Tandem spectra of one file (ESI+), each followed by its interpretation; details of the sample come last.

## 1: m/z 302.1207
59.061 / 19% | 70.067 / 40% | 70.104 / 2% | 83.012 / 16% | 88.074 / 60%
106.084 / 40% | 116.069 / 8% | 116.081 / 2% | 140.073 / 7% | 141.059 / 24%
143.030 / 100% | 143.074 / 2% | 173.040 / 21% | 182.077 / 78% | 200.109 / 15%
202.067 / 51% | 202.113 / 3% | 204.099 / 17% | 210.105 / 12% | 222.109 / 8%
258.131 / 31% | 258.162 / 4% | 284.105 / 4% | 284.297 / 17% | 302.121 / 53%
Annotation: Tentative composition C11H21NNaO7+. This scan alone may not settle the call. Eluted at 1660 s.

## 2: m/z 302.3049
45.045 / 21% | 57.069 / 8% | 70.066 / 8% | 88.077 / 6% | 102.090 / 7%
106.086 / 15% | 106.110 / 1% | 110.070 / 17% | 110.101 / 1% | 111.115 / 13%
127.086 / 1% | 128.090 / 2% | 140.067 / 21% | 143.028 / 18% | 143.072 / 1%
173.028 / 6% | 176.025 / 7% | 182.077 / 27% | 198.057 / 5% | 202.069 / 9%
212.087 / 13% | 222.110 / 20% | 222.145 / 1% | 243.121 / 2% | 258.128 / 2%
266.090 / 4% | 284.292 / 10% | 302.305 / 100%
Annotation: Tentative composition C18H40NO2+. Eluted at 1667 s.

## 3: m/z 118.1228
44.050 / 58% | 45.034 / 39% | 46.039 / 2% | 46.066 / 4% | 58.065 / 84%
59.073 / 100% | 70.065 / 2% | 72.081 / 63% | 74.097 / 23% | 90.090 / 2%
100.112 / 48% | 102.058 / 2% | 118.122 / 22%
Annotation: Likely N,N-Diethylethanolamine, CCN(CC)CCO (C6H15NO, [M+H]+). (p = 0.80). Eluted at 1654 s.
Annotated peaks: 44.050 C2H6N+ loss of C4H10O; 45.034 C2H5O+ loss of C4H11N; 46.066 C2H8N+ loss of C4H8O; 58.065 C3H8N+ loss of C3H8O; 72.081 C4H10N+ loss of C2H6O; 74.097 C4H12N+ loss of C2H4O; 100.112 C6H14N+ loss of H2O; 118.122 precursor
Candidates for C6H15NO [M+H]+, with the chance of each: 0.80 N,N-Diethylethanolamine, CCN(CC)CCO; 0.20 not listed

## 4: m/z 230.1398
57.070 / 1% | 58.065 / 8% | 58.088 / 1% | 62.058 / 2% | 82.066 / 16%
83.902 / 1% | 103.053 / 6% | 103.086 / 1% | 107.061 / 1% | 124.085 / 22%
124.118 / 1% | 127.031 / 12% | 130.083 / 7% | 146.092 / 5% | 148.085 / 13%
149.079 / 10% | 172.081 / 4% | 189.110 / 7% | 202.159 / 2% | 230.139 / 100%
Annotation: Ion formula C12H16N5+; adduct and structure open. This scan alone may not settle the call. Eluted at 1656 s.

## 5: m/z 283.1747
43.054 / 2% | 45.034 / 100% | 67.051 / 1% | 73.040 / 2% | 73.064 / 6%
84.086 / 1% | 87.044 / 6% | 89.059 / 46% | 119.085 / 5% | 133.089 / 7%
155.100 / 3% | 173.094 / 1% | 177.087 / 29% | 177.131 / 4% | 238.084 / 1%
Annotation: [M+H]+ of C12H26O7; best candidate, uncertain: Hexaethylene glycol, OCCOCCOCCOCCOCCOCCO. Class: Organooxygen compounds. (p = 0.68). Eluted at 1643 s.
Annotated peaks: 45.034 C2H5O+; 73.064 C4H9O+; 87.044 C4H7O2+; 89.059 C4H9O2+; 119.085 C9H11+
Candidates for C12H26O7 [M+H]+, with the chance of each: 0.68 Hexaethylene glycol, OCCOCCOCCOCCOCCOCCO; 0.32 not listed

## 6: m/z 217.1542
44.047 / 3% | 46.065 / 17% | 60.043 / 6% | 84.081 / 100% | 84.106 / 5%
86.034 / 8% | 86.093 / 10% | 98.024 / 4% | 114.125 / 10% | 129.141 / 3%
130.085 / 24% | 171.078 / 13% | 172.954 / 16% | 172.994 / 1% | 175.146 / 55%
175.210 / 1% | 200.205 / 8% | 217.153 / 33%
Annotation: Ion formula C10H21N2O3+; adduct and structure open. This scan alone may not settle the call. Eluted at 1635 s.

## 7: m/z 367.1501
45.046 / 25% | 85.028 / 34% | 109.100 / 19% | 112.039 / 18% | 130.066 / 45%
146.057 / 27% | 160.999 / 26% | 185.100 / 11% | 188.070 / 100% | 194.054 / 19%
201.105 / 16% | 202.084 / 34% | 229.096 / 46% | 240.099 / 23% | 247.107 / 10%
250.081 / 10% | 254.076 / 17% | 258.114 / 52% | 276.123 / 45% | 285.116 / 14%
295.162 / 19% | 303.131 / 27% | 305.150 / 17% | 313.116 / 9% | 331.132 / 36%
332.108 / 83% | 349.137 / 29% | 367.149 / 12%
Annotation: Tentative composition C17H23N2O7+. (p = 0.59). Eluted at 1623 s.
Annotated peaks: 85.028 C4H5O2+; 109.100 C8H13+; 112.039 C5H6NO2+; 130.066 C9H8N+; 188.070 C11H10NO2+; 229.096 C13H13N2O2+; 240.099 C12H16O5+•; 247.107 C13H15N2O3+; 276.123 C15H18NO4+ loss of C2H5NO3; 303.131 C13H21NO7+•; 305.150 C16H21N2O4+ loss of CH2O3; 349.137 C17H21N2O6+ loss of H2O; 367.149 precursor

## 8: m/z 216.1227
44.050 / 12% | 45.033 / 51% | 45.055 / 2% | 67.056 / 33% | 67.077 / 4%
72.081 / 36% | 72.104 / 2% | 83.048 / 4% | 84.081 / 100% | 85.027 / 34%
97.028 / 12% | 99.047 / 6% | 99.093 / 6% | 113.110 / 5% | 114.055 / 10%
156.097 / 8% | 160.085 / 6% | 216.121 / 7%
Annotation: Likely formula C10H17NO4 ([M+H]+, ion C10H18NO4+). (p = 0.85). Eluted at 1628 s.
Annotated peaks: 44.050 C2H6N+; 45.033 C2H5O+; 72.081 C4H10N+; 84.081 C5H10N+; 85.027 C4H5O2+; 97.028 C5H5O2+; 114.055 C5H8NO2+; 216.121 precursor

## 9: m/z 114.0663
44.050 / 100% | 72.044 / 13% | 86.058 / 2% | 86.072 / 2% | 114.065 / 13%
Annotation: Tentatively Creatinine, CN1CC(=O)NC1=N or a related isomer (C4H7N3O, [M+H]+). (p = 0.69). Eluted at 1650 s.
Annotated peaks: 44.050 C2H6N+ loss of C2H2N2O; 72.044 C3H6NO+ loss of CH2N2; 114.065 precursor
Candidates for C4H7N3O [M+H]+, with the chance of each: 0.49 Creatinine, CN1CC(=O)NC1=N; 0.51 not listed

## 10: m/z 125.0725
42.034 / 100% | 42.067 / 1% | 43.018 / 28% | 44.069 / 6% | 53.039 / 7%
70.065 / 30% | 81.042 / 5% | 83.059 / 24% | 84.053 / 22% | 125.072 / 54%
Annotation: Small ions: 70.065 C4H8N+, 53.039 C4H5+, 43.018 C2H3O+, 42.034 C2H4N+. Eluted at 1622 s.

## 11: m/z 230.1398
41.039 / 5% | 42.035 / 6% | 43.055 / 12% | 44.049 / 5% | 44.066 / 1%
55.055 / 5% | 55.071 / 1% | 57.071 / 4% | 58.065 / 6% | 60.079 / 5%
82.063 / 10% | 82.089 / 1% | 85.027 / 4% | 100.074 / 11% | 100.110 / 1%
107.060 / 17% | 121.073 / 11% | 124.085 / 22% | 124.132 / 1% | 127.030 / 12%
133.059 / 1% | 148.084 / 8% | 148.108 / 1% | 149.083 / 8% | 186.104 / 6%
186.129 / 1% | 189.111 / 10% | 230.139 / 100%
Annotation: Ion formula C12H16N5+; adduct and structure open. This scan alone may not settle the call. Eluted at 1620 s.

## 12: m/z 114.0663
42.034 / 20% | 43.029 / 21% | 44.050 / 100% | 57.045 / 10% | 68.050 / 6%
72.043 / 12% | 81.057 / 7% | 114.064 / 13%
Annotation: [M+H]+ of C4H7N3O; best candidate, uncertain: Creatinine, CN1CC(=O)NC1=N. This scan alone may not settle the call. (p = 0.54). Eluted at 1616 s.
Annotated peaks: 42.034 C2H4N+ loss of C2H4N2O; 44.050 C2H6N+ loss of C2H2N2O; 57.045 C2H5N2+ loss of C2H3NO
Candidates for C4H7N3O [M+H]+, with the chance of each: 0.54 Creatinine, CN1CC(=O)NC1=N; 0.08 Cc1[nH]c(N)nc1O (in silico); 0.38 not listed

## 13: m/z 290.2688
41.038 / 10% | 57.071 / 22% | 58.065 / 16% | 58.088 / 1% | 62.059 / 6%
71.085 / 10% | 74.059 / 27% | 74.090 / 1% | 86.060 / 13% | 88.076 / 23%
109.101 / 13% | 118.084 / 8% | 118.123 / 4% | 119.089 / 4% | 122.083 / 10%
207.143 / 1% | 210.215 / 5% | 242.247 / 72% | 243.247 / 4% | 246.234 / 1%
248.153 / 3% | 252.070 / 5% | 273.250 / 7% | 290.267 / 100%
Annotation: Tentatively N,N-bis(2-hydroxyethyl)dodecan-1-amine oxide, CCCCCCCCCCCC[N+]([O-])(CCO)CCO or a related isomer (C16H35NO3, [M+H]+). Class: Organonitrogen compounds. (p = 0.51). Eluted at 1615 s.
Annotated peaks: 41.038 C3H5+; 57.071 C4H9+; 58.065 C3H8N+; 71.085 C5H11+; 74.059 C3H8NO+; 86.060 C4H8NO+; 88.076 C4H10NO+; 109.101 C8H13+; 118.123 C6H16NO+; 242.247 C15H32NO+ loss of CH4O2; 290.267 precursor
Candidates for C16H35NO3 [M+H]+, with the chance of each: 0.29 N,N-bis(2-hydroxyethyl)dodecan-1-amine oxide, CCCCCCCCCCCC[N+]([O-])(CCO)CCO; 0.71 not listed

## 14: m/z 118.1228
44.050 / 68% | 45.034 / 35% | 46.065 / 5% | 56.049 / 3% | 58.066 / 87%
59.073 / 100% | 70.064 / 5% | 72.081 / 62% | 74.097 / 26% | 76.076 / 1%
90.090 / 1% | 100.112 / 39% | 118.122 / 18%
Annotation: Likely N,N-Diethylethanolamine, CCN(CC)CCO (C6H15NO, [M+H]+). (p = 0.80). Eluted at 1619 s.
Annotated peaks: 44.050 C2H6N+ loss of C4H10O; 45.034 C2H5O+ loss of C4H11N; 46.065 C2H8N+ loss of C4H8O; 58.066 C3H8N+ loss of C3H8O; 70.064 C4H8N+ loss of C2H8O; 72.081 C4H10N+ loss of C2H6O; 74.097 C4H12N+ loss of C2H4O; 100.112 C6H14N+ loss of H2O; 118.122 precursor
Candidates for C6H15NO [M+H]+, with the chance of each: 0.80 N,N-Diethylethanolamine, CCN(CC)CCO; 0.20 not listed

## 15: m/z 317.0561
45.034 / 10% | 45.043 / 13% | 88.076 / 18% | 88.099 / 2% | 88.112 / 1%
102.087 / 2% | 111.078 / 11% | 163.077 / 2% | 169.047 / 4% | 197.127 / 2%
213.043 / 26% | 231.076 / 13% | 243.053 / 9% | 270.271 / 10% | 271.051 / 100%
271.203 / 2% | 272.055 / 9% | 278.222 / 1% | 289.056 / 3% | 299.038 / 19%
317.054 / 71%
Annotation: Precursor loses CH2O2 to 271.051. Small ions: 88.076 C4H10NO+, 45.034 C2H5O+. Eluted at 1651 s.

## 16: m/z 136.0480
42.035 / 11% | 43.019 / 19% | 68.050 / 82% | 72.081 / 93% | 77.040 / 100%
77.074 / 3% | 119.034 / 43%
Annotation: Ion formula C4H7N3NaO+; adduct and structure open. Another ion of the same compound would help confirm this. Some main peaks are unassigned, so the spectrum may be mixed. Eluted at 1637 s.

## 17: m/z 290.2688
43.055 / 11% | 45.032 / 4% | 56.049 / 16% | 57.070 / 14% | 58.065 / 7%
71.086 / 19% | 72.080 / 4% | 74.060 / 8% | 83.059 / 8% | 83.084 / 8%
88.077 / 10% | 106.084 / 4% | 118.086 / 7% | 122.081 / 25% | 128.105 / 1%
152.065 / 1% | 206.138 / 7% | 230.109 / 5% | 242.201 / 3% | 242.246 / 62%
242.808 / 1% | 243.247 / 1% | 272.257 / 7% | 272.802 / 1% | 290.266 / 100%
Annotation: Precursor loses H2O to 272.257. Ranked ion formulas (unconfirmed): C16H36NO3+ 0.89. Assuming C16H36NO3+: peaks explained: 272.257 C16H34NO2+, 242.246 C15H32NO+, 122.081 C4H12NO3+, 118.086 C5H12NO2+, 88.077 C4H10NO+, 74.060 C3H8NO+, 71.086 C5H11+, 58.065 C3H8N+, 57.070 C4H9+, 56.049 C3H6N+, 43.055 C3H7+. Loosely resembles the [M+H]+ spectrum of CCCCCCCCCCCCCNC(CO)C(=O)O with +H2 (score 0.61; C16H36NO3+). Eluted at 1651 s.

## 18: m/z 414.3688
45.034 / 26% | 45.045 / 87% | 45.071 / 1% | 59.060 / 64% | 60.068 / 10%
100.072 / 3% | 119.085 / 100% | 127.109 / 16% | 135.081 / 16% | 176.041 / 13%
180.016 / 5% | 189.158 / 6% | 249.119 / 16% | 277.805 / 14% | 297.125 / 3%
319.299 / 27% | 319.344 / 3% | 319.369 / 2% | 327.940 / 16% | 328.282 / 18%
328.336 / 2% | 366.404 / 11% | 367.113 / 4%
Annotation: Small ions: 135.081 C9H11O+, 119.085 C9H11+, 59.060 C2H7N2+, 45.034 C2H5O+. Ranked ion formulas (unconfirmed): C23H48N3O3+ 0.44. Eluted at 1633 s.

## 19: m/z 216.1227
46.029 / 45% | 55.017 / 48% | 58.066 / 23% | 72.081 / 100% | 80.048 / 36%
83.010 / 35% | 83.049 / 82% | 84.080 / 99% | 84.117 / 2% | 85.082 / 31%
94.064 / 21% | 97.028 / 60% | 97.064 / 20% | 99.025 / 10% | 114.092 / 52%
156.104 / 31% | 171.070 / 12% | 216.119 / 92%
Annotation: Precursor loses C5H8O4 to 84.080. Ranked ion formulas (unconfirmed): C10H18NO4+ 0.69. Assuming C10H18NO4+: main product ions: 114.092 C6H12NO+, 97.064 C6H9O+, 97.028 C5H5O2+, 84.080 C5H10N+, 83.049 C5H7O+, 72.081 C4H10N+, 58.066 C3H8N+, 55.017 C3H3O+, 46.029 CH4NO+. Eluted at 1649 s.

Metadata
Species: Homo sapiens
Acquired on: 6545 Q-TOF LC/MS
Study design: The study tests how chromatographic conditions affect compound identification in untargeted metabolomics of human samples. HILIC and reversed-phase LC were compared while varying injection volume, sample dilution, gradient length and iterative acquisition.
Dose: 15 uL injection
Study: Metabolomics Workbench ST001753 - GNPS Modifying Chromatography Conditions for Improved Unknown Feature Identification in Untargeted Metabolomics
Tags: GNPS
